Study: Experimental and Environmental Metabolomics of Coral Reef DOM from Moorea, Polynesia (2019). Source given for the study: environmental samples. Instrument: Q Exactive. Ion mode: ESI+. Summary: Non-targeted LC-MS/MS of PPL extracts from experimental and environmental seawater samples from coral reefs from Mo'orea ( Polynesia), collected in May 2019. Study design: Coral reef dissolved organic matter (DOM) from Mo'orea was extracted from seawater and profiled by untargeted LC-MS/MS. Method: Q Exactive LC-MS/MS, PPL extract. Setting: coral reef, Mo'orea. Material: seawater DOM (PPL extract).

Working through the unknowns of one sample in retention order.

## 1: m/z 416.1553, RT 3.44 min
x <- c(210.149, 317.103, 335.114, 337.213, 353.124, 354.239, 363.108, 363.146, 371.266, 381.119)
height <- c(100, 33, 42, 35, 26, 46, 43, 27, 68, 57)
assignment <- c("C12H20NO2+", "C17H17O6+ (loss of CH9NO4)", "C17H19O7+ (loss of CH7NO3)", NA, "C17H21O8+ (loss of CH5NO2)", NA, "C18H19O8+ (loss of 2 H2O + NH3)", NA, NA, "C18H21O9+ (loss of H2O + NH3)")
Assignment: Tentative composition C18H26NO10+.

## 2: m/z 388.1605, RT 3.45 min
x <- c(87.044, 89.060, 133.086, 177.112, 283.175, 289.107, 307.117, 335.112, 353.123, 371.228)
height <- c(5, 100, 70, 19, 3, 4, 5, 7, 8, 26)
assignment <- c("C4H7O2+", "C4H9O2+", "C6H13O3+", "C8H17O4+", NA, "C16H17O5+ (loss of CH9NO4)", "C16H19O6+ (loss of CH7NO3)", "C17H19O7+ (loss of 2 H2O + NH3)", "C17H21O8+ (loss of H2O + NH3)", NA)
Assignment: C17H26NO9+; most likely C17H22O9 as [M+NH4]+. No structure assigned.

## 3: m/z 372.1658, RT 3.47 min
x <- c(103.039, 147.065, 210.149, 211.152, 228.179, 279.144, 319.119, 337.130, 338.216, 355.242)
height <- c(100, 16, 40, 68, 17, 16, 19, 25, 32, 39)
assignment <- c("C4H7O3+", "C6H11O4+", "C12H20NO2+ (loss of C5H6O6)", NA, NA, "C12H23O7+ (loss of C5H3NO)", "C17H19O6+ (loss of 2 H2O + NH3)", NA, NA, NA)
Assignment: Composition C17H26NO8+; not identified further. This scan alone may not settle the call.

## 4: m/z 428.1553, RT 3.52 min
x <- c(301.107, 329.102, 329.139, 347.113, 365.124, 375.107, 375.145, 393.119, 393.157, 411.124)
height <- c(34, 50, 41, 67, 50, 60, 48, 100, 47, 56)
assignment <- c("C17H17O5+ (loss of C2H9NO5)", "C18H17O6+ (loss of CH9NO4)", NA, "C18H19O7+ (loss of CH7NO3)", "C18H21O8+ (loss of CH5NO2)", "C19H19O8+ (loss of 2 H2O + NH3)", NA, "C19H21O9+ (loss of H2O + NH3)", NA, NA)
Assignment: C19H26NO10+; most likely C19H22O10 as [M+NH4]+. No structure assigned.

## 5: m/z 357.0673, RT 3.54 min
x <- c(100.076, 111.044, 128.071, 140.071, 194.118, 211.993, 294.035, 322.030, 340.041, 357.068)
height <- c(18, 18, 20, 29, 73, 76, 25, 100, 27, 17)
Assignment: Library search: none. Formula candidates: C15H18ClN2O4S+ 0.59; C14H18N2O5PS+ 0.39. Top candidate: [M+H]+ of C15H17ClN2O4S. Under C15H18ClN2O4S+: main product ions: 340.041 C15H15ClNO4S+, 322.030 C15H13ClNO3S+, 294.035 C14H13ClNO2S+, 211.993 C9H7ClNOS+, 194.118 C11H16NO2+, 140.071 C7H10NO2+, 128.071 C6H10NO2+, 111.044 C6H7O2+, 100.076 C5H10NO+. Neutral losses: NH3 to 340.041, H2O + NH3 to 322.030.

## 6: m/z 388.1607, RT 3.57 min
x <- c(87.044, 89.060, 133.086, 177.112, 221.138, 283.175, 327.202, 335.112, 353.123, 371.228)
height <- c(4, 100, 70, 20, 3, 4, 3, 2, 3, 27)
assignment <- c("C4H7O2+", "C4H9O2+", "C6H13O3+", "C8H17O4+", NA, NA, NA, NA, NA, NA)
Assignment: C17H26NO9+; most likely C17H22O9 as [M+NH4]+. No structure assigned.

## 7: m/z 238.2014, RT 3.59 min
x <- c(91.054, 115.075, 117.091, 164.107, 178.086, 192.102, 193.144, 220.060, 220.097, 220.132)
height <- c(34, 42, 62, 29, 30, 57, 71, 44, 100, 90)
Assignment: Tentative composition C11H28NO4+. This scan alone may not settle the call.

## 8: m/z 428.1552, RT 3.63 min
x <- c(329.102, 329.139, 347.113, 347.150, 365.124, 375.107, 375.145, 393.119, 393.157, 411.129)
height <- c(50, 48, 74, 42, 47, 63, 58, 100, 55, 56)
assignment <- c("C18H17O6+ (loss of CH9NO4)", NA, "C18H19O7+ (loss of CH7NO3)", NA, "C18H21O8+ (loss of CH5NO2)", "C19H19O8+ (loss of 2 H2O + NH3)", NA, "C19H21O9+ (loss of H2O + NH3)", NA, "C19H23O10+ (loss of NH3)")
Assignment: C19H26NO10+; most likely C19H22O10 as [M+NH4]+. No structure assigned.

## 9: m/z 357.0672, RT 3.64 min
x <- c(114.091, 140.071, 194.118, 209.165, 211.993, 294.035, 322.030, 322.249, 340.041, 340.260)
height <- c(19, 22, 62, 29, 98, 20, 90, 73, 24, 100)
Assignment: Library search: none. No confident formula. Neutral losses: NH3 to 340.041, H2O + NH3 to 322.030. Low-mass fragments fit 140.071 C7H10NO2+, 114.091 C6H12NO+.

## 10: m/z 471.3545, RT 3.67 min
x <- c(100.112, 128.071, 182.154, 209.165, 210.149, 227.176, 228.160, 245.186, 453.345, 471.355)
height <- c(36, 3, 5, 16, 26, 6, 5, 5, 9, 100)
assignment <- c("C6H14N+", "C6H10NO2+", "C11H20NO+", "C12H21N2O+", "C12H20NO2+", "C12H23N2O2+", "C12H22NO3+", "C12H25N2O3+", "C24H45N4O4+ (loss of H2O)", "precursor")
Assignment: Tentatively NCCCCCCNC(=O)CCCCC(=O)NCCCCCCNC(=O)CCCCC(=O)O or a related isomer (C24H46N4O5, [M+H]+).
Ranked candidates for C24H46N4O5 [M+H]+: NCCCCCCNC(=O)CCCCC(=O)NCCCCCCNC(=O)CCCCC(=O)O: 39%; not listed: 61%

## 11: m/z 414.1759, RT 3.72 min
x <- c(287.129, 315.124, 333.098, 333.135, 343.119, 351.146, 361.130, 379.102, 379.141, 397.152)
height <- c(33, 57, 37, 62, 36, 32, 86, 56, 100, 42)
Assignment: C19H28NO9+; most likely C19H24O9 as [M+NH4]+. No structure assigned.

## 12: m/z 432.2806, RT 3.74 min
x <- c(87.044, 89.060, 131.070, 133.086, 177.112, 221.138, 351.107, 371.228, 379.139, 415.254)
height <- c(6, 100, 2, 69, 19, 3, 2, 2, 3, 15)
assignment <- c("C4H7O2+", "C4H9O2+ (piece *CCOCCO)", NA, "C6H13O3+ (piece *CCOCCOCCO)", "C8H17O4+ (piece *CCOCCOCCOCCO)", NA, NA, NA, NA, "C18H39O10+ (loss of NH3)")
Assignment: Likely Nonaethylene glycol, OCCOCCOCCOCCOCCOCCOCCOCCOCCO (C18H38O10, [M+NH4]+). Class: Organooxygen compounds.
Ranked candidates for C18H38O10 [M+NH4]+: Nonaethylene glycol, OCCOCCOCCOCCOCCOCCOCCOCCOCCO: 88%; not listed: 12%

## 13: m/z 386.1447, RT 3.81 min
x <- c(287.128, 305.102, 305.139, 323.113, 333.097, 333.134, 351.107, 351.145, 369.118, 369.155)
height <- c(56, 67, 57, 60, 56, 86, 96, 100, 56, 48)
assignment <- c(NA, "C16H17O6+ (loss of CH7NO3)", NA, "C16H19O7+ (loss of CH5NO2)", "C17H17O7+ (loss of 2 H2O + NH3)", NA, "C17H19O8+ (loss of H2O + NH3)", NA, "C17H21O9+ (loss of NH3)", NA)
Assignment: Composition C17H24NO9+; not identified further.

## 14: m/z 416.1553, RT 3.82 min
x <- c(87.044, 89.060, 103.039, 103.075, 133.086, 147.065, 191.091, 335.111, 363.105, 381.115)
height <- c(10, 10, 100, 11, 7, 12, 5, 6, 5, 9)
assignment <- c("C4H7O2+", "C4H9O2+", "C4H7O3+", "C5H11O2+", "C6H13O3+", "C6H11O4+", "C8H15O5+", NA, NA, NA)
Assignment: C18H26NO10+; most likely C18H22O10 as [M+NH4]+. No structure assigned.

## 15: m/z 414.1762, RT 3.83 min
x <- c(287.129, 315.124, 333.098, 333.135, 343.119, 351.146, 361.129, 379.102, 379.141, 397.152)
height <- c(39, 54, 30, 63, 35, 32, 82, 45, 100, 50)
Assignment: C19H28NO9+; most likely C19H24O9 as [M+NH4]+. No structure assigned.

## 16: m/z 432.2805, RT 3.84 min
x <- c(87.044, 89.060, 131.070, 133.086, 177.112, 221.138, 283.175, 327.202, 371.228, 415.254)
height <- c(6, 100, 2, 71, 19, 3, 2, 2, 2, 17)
assignment <- c("C4H7O2+", "C4H9O2+ (piece *CCOCCO)", NA, "C6H13O3+ (piece *CCOCCOCCO)", "C8H17O4+ (piece *CCOCCOCCOCCO)", NA, NA, NA, NA, "C18H39O10+ (loss of NH3)")
Assignment: Likely Nonaethylene glycol, OCCOCCOCCOCCOCCOCCOCCOCCOCCO (C18H38O10, [M+NH4]+).
Ranked candidates for C18H38O10 [M+NH4]+: Nonaethylene glycol, OCCOCCOCCOCCOCCOCCOCCOCCOCCO: 88%; not listed: 12%

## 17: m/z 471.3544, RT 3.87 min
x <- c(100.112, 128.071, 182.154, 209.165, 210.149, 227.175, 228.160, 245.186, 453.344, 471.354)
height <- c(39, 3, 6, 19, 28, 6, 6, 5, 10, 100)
assignment <- c("C6H14N+", "C6H10NO2+", "C11H20NO+", "C12H21N2O+", "C12H20NO2+", "C12H23N2O2+", "C12H22NO3+", "C12H25N2O3+", "C24H45N4O4+ (loss of H2O)", "precursor")
Assignment: Tentatively NCCCCCCNC(=O)CCCCC(=O)NCCCCCCNC(=O)CCCCC(=O)O or a related isomer (C24H46N4O5, [M+H]+).
Ranked candidates for C24H46N4O5 [M+H]+: NCCCCCCNC(=O)CCCCC(=O)NCCCCCCNC(=O)CCCCC(=O)O: 40%; not listed: 60%

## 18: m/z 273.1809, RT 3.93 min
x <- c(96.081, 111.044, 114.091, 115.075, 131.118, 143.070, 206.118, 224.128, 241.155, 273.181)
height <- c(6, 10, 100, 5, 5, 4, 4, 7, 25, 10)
assignment <- c("C6H10N+ (loss of C7H15NO4)", "C6H7O2+ (loss of C7H18N2O2)", "C6H12NO+ (loss of C7H13NO3)", "C6H11O2+ (loss of C7H14N2O2)", "C6H15N2O+ (loss of C7H10O3)", NA, "C12H16NO2+ (loss of CH9NO2)", "C12H18NO3+ (loss of CH7NO)", "C12H21N2O3+ (loss of CH4O)", "precursor")
Assignment: C13H25N2O4+; most likely C13H24N2O4 as [M+H]+. No structure assigned. Class: Fatty Acyls.
Ranked candidates for C13H24N2O4 [M+H]+: NC(=O)CCCCCNC(=O)CCCCCC(=O)O (in silico): 7%; COC(=O)CCCCC(=O)NCCCCCC(N)=O (in silico): 5%; not listed: 88%

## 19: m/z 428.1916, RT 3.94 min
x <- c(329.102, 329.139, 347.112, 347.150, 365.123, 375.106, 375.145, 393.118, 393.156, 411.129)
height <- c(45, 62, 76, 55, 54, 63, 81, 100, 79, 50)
assignment <- c("C18H17O6+ (loss of C2H13NO3)", "C19H21O5+ (loss of CH9NO4)", "C18H19O7+ (loss of C2H11NO2)", "C19H23O6+ (loss of CH7NO3)", "C18H21O8+ (loss of C2H9NO)", NA, "C20H23O7+ (loss of 2 H2O + NH3)", NA, "C20H25O8+ (loss of H2O + NH3)", NA)
Assignment: C20H30NO9+; most likely C20H26O9 as [M+NH4]+. No structure assigned.

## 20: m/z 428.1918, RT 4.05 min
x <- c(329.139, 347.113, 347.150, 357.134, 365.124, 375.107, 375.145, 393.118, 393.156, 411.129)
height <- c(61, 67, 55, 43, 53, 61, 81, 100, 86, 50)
assignment <- c("C19H21O5+ (loss of CH9NO4)", "C18H19O7+ (loss of C2H11NO2)", "C19H23O6+ (loss of CH7NO3)", "C20H21O6+ (loss of H9NO3)", "C18H21O8+ (loss of C2H9NO)", NA, "C20H23O7+ (loss of 2 H2O + NH3)", NA, NA, NA)
Assignment: C20H30NO9+; most likely C20H26O9 as [M+NH4]+. No structure assigned.

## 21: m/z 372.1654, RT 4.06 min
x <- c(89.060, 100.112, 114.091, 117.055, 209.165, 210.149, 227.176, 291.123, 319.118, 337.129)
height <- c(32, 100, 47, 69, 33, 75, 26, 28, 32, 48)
assignment <- c("C4H9O2+", NA, NA, "C5H9O3+", NA, "C12H20NO2+ (loss of C5H6O6)", NA, "C16H19O5+ (loss of CH7NO3)", "C17H19O6+ (loss of 2 H2O + NH3)", "C17H21O7+ (loss of H2O + NH3)")
Assignment: Composition C17H26NO8+; not identified further. This scan alone may not settle the call.

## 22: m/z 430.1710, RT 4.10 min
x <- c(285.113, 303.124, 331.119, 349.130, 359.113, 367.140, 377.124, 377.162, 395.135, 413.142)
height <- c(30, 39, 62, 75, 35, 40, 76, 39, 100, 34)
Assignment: C19H28NO10+; most likely C19H24O10 as [M+NH4]+. No structure assigned.

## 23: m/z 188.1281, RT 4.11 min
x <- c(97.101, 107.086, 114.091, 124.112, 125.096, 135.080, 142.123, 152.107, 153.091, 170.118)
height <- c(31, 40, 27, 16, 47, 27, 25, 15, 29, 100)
assignment <- c("C7H13+ (loss of C2H5NO3)", "C8H11+ (loss of CH7NO3)", "C6H12NO+ (loss of C3H6O2)", "C8H14N+ (loss of CH2O2 + H2O)", "C8H13O+ (loss of CH5NO2)", "C9H11O+ (loss of 2 H2O + NH3)", "C8H16NO+ (loss of CH2O2)", "C9H14NO+ (loss of 2 H2O)", "C9H13O2+ (loss of H2O + NH3)", "C9H16NO2+ (loss of H2O)")
Assignment: Tentatively 9-amino-9-oxononanoic acid, NC(=O)CCCCCCCC(=O)O (C9H17NO3, [M+H]+). Class: Fatty Acyls.
Ranked candidates for C9H17NO3 [M+H]+: 9-amino-9-oxononanoic acid, NC(=O)CCCCCCCC(=O)O: 53%; 8-amino-7-oxononanoic acid, CC(N)C(=O)CCCCCC(=O)O: 7%; 8-amino-2-methyl-8-oxooctanoic acid, CC(CCCCCC(N)=O)C(=O)O: 5%; not listed: 35%

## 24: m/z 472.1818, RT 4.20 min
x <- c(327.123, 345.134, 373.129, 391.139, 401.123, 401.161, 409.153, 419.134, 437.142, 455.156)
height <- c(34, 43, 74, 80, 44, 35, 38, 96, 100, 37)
assignment <- c("C19H19O5+ (loss of C2H11NO6)", "C19H21O6+ (loss of C2H9NO5)", "C20H21O7+ (loss of CH9NO4)", "C20H23O8+ (loss of CH7NO3)", "C21H21O8+ (loss of H9NO3)", NA, NA, "C21H23O9+ (loss of 2 H2O + NH3)", NA, "C21H27O11+ (loss of NH3)")
Assignment: Composition C21H30NO11+; not identified further.

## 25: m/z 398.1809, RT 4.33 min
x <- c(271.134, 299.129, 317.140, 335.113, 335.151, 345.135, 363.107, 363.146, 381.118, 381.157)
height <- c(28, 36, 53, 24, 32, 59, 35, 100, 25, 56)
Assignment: C19H28NO8+; most likely C19H24O8 as [M+NH4]+. No structure assigned.

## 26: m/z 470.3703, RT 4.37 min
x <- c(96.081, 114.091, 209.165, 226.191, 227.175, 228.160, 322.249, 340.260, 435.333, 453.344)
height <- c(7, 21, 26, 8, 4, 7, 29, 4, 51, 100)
assignment <- c("C6H10N+", "C6H12NO+", "C12H21N2O+", "C12H24N3O+", "C12H23N2O2+", "C12H22NO3+", "C18H32N3O2+ (loss of C6H16N2O2)", "C18H34N3O3+ (loss of C6H14N2O)", "C24H43N4O3+ (loss of H2O + NH3)", "C24H45N4O4+ (loss of NH3)")
Assignment: Tentatively O=C1CCCCCNC(=O)CCCCCNC(=O)CCCCCNC(=O)CCCCCN1 (C24H44N4O4, [M+NH4]+). Class: Lactams.
Ranked candidates for C24H44N4O4 [M+NH4]+: O=C1CCCCCNC(=O)CCCCCNC(=O)CCCCCNC(=O)CCCCCN1: 63%; not listed: 37%

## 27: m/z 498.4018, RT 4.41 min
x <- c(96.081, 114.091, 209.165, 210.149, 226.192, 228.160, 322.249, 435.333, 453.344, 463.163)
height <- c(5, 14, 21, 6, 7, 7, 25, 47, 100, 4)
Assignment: Tentative composition C25H56NO8+. This spectrum alone may not be enough to confirm it.

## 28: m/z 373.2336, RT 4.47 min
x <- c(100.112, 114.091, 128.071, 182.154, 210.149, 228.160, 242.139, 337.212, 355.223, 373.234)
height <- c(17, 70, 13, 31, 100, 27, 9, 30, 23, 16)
assignment <- c("C6H14N+", "C6H12NO+", "C6H10NO2+", "C11H20NO+ (loss of C7H13NO5)", "C12H20NO2+ (loss of C6H13NO4)", "C12H22NO3+ (loss of C6H11NO3)", "C12H20NO4+ (loss of C6H13NO2)", "C18H29N2O4+ (loss of 2 H2O)", "C18H31N2O5+ (loss of H2O)", "precursor")
Assignment: Tentatively O=C(O)CCCCC(=O)NCCCCCCNC(=O)CCCCC(=O)O or a related isomer (C18H32N2O6, [M+H]+). Class: Carboxylic acids and derivatives.
Ranked candidates for C18H32N2O6 [M+H]+: O=C(O)CCCCC(=O)NCCCCCCNC(=O)CCCCC(=O)O: 25%; not listed: 75%

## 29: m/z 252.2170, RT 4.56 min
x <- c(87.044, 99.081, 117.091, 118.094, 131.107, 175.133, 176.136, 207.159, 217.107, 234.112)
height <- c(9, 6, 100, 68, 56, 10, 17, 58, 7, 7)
assignment <- c("C4H7O2+ (loss of C8H23NO2)", "C6H11O+ (loss of C6H19NO3)", "C6H13O2+ (loss of C6H17NO2)", NA, "C7H15O2+ (loss of C5H15NO2)", "C9H19O3+ (loss of C3H11NO)", NA, "C10H23O4+ (loss of C2H7N)", NA, NA)
Assignment: C12H30NO4+; most likely C12H26O4 as [M+NH4]+. No structure assigned.

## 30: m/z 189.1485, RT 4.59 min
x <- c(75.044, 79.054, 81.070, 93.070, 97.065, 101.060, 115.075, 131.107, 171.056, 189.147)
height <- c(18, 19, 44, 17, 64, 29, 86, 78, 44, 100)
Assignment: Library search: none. Formula candidates: C10H21O3+ 0.60. Top candidate: [M+H]+ of C10H20O3. Under C10H21O3+: fragments: 131.107 C7H15O2+, 115.075 C6H11O2+, 101.060 C5H9O2+, 97.065 C6H9O+, 93.070 C7H9+, 81.070 C6H9+, 79.054 C6H7+, 75.044 C3H7O2+.

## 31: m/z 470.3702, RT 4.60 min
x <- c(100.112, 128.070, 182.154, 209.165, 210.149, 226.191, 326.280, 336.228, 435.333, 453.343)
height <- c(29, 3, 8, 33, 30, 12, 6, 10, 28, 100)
assignment <- c("C6H14N+", NA, "C11H20NO+", "C12H21N2O+", "C12H20NO2+", "C12H24N3O+", "C18H36N3O2+ (loss of C6H12N2O2)", NA, "C24H43N4O3+ (loss of H2O + NH3)", "C24H45N4O4+ (loss of NH3)")
Assignment: Tentatively O=C1CCCCC(=O)NCCCCCCNC(=O)CCCCC(=O)NCCCCCCN1 (C24H44N4O4, [M+NH4]+). Class: Lactams.
Ranked candidates for C24H44N4O4 [M+NH4]+: O=C1CCCCC(=O)NCCCCCCNC(=O)CCCCC(=O)NCCCCCCN1: 68%; not listed: 32%

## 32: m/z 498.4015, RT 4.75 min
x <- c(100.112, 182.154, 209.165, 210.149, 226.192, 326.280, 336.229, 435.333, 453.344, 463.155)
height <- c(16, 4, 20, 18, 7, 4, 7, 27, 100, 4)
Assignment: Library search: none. No confident formula. Neutral losses: C2H7N to 453.344. Low-mass fragments fit 100.112 C6H14N+.

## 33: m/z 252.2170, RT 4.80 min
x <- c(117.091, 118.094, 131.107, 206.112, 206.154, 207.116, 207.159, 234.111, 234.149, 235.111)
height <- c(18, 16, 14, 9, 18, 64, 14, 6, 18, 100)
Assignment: Tentative composition C12H30NO4+. Another ion of the same compound would help confirm this. Much of the strong signal is not assigned to this ion.

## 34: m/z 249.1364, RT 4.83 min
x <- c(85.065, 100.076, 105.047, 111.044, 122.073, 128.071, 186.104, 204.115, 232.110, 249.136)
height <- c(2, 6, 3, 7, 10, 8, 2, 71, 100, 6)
assignment <- c(NA, "C5H10NO+ (loss of C6H12ClNO)", NA, "C6H7O2+ (loss of C5H15ClN2)", "C5H13ClN+ (loss of C6H9NO2)", "C6H10NO2+ (loss of C5H12ClN)", NA, "C10H19ClNO+ (loss of CH3NO)", "C11H19ClNO2+ (loss of NH3)", "precursor")
Assignment: C11H22ClN2O2+; most likely C11H21ClN2O2 as [M+H]+. No structure assigned. Class: Fatty Acyls.
Ranked candidates for C11H21ClN2O2 [M+H]+: NC(=O)CCCCC(=O)NCCCCCCl (in silico): 21%; not listed: 79%
